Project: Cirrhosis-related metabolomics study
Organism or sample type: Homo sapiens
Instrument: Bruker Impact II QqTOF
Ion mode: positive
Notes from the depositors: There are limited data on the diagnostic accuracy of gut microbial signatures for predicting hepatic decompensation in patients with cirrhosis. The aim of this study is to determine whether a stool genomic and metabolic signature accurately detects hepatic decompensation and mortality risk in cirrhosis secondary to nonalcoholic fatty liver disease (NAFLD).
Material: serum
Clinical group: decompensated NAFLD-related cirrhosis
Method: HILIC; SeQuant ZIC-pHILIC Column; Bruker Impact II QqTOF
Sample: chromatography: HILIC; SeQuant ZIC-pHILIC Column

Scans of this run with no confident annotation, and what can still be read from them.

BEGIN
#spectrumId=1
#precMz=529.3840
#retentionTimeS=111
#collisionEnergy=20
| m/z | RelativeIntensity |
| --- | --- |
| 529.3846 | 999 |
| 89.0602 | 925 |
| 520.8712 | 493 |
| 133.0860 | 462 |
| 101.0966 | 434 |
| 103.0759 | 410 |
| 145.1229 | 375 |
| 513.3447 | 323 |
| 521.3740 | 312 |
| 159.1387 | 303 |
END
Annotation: Reads as multiply charged ion. Another ion of the same compound would help confirm this.

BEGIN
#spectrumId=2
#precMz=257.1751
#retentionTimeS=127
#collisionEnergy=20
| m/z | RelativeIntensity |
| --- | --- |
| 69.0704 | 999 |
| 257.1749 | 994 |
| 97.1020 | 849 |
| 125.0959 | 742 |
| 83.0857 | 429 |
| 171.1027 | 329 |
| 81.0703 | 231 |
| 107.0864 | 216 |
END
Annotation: Likely formula C14H24O4 ([M+H]+, ion C14H25O4+).
Candidates for C14H24O4 [M+H]+, with the chance of each: 1,7-dioxacyclohexadecane-8,16-dione, O=C1CCCCCCCC(=O)OCCCCCO1 0.30; 3,3-dimethyl-1,5-dioxacyclotetradecane-6,14-dione, CC1(C)COC(=O)CCCCCCCC(=O)OC1 0.24; something else 0.46
Annotated peaks: 69.0704 C5H9+ (loss of C9H16O4); 81.0703 C6H9+ (loss of C8H16O4); 83.0857 C6H11+ (loss of C8H14O4); 97.1020 C7H13+ (loss of C7H12O4); 107.0864 C8H11+ (loss of C6H14O4); 125.0959 C8H13O+ (loss of C6H12O3); 171.1027 C9H15O3+ (loss of C5H10O); 257.1749 precursor

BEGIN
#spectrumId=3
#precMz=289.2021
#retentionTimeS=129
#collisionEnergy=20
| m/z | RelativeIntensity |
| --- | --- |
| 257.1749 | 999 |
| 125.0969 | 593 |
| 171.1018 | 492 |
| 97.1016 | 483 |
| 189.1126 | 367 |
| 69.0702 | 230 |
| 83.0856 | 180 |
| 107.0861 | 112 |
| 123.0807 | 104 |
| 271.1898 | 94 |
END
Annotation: Likely formula C15H28O5 ([M+H]+, ion C15H29O5+).
Candidates for C15H28O5 [M+H]+, with the chance of each: neopentyl glycol sebacate, CC(C)(CO)COC(=O)CCCCCCCCC(=O)O 0.08; 9-(6-hydroxyhexoxy)-9-oxononanoic acid, O=C(O)CCCCCCCC(=O)OCCCCCCO 0.08; something else 0.84
Annotated peaks: 69.0702 C5H9+; 83.0856 C6H11+; 97.1016 C7H13+ (loss of C8H16O5); 107.0861 C8H11+ (loss of C7H18O5); 123.0807 C8H11O+ (loss of C7H18O4); 125.0969 C8H13O+ (loss of C7H16O4); 171.1018 C9H15O3+ (loss of C6H14O2); 189.1126 C9H17O4+ (loss of C6H12O); 257.1749 C14H25O4+ (loss of CH4O); 271.1898 C15H27O4+ (loss of H2O)

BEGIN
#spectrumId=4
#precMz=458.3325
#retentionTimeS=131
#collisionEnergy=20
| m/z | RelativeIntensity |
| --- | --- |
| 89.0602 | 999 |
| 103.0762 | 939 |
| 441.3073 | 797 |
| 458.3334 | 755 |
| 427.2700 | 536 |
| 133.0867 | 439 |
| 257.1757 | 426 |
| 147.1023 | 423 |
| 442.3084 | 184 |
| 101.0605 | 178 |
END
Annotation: Best ion formula, uncertain: C21H48NO9+. Class: Organooxygen compounds.
Candidates for C21H44O9 [M+NH4]+, with the chance of each: CCCCOCCOCCOCCOCCOCCOCCOCCOCCOC 0.18; something else 0.82
Annotated peaks: 89.0602 C4H9O2+; 101.0605 C5H9O2+; 103.0762 C5H11O2+; 133.0867 C6H13O3+; 147.1023 C7H15O3+; 441.3073 C21H45O9+ (loss of NH3); 458.3334 precursor

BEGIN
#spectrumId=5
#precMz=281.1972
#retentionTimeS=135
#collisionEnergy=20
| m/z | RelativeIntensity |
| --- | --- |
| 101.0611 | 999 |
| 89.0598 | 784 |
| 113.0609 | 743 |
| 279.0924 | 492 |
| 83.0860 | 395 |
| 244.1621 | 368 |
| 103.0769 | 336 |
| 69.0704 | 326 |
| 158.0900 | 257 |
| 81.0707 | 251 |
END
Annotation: Tentative formulas, best first: C13H29O6+, score 0.20. By mass alone: 103.0769 C5H11O2+, 89.0598 C4H9O2+, 83.0860 C6H11+, 81.0707 C6H9+, 69.0704 C5H9+.

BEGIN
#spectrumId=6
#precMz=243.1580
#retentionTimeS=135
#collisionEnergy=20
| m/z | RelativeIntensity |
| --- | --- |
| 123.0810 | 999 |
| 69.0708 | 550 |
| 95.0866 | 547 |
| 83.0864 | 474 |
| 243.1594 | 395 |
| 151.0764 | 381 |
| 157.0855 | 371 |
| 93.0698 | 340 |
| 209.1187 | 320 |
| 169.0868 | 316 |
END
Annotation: Likely formula C13H22O4 ([M+H]+, ion C13H23O4+). A better scan would help confirm this.
Annotated peaks: 69.0708 C5H9+ (loss of C8H14O4); 83.0864 C6H11+ (loss of C7H12O4); 93.0698 C7H9+ (loss of C6H14O4); 95.0866 C7H11+ (loss of C6H12O4); 123.0810 C8H11O+ (loss of C5H12O3); 157.0855 C8H13O3+ (loss of C5H10O); 169.0868 C9H13O3+ (loss of C4H10O); 209.1187 C12H17O3+ (loss of CH6O); 243.1594 precursor

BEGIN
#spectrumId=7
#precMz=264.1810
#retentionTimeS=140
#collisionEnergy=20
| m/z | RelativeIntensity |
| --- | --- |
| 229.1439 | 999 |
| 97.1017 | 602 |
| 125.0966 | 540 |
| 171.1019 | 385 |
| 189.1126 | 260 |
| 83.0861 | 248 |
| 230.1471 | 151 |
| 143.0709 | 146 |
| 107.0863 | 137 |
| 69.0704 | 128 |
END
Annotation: Tentatively 9-(3-hydroxypropoxy)-9-oxononanoic acid, O=C(O)CCCCCCCC(=O)OCCCO or a related isomer (C12H22O5, [M+NH4]+).
Candidates for C12H22O5 [M+NH4]+, with the chance of each: 9-(3-hydroxypropoxy)-9-oxononanoic acid, O=C(O)CCCCCCCC(=O)OCCCO 0.31; 9-(2-hydroxypropoxy)-9-oxononanoic acid, CC(O)COC(=O)CCCCCCCC(=O)O 0.19; something else 0.50
Annotated peaks: 69.0704 C5H9+ (loss of C7H17NO5); 83.0861 C6H11+ (loss of C6H15NO5); 97.1017 C7H13+ (loss of C5H13NO5); 107.0863 C8H11+ (loss of C4H15NO5); 125.0966 C8H13O+ (loss of C4H13NO4); 143.0709 C7H11O3+ (loss of C5H15NO2); 171.1019 C9H15O3+ (loss of C3H11NO2); 189.1126 C9H17O4+ (loss of C3H9NO); 229.1439 C12H21O4+ (loss of H2O + NH3)

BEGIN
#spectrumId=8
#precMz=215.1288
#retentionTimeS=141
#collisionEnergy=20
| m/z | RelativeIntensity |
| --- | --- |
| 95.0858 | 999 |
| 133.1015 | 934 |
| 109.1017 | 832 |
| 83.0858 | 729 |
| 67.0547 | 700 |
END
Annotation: Best ion formula, uncertain: C11H19O4+.
Candidates for C11H18O4 [M+H]+, with the chance of each: 2,2'-(3-methylcyclohexane-1,1-diyl)diacetic acid, CC1CCCC(CC(=O)O)(CC(=O)O)C1 0.11; 2-Carboxy-5,7-dimethyl-4-octanolide, CC(C)CC(C)C1CC(C(=O)O)C(=O)O1 0.04; something else 0.85
Annotated peaks: 67.0547 C5H7+ (loss of C6H12O4); 83.0858 C6H11+ (loss of C5H8O4); 95.0858 C7H11+ (loss of C4H8O4); 109.1017 C8H13+ (loss of C3H6O4); 133.1015 C10H13+ (loss of CH6O4)
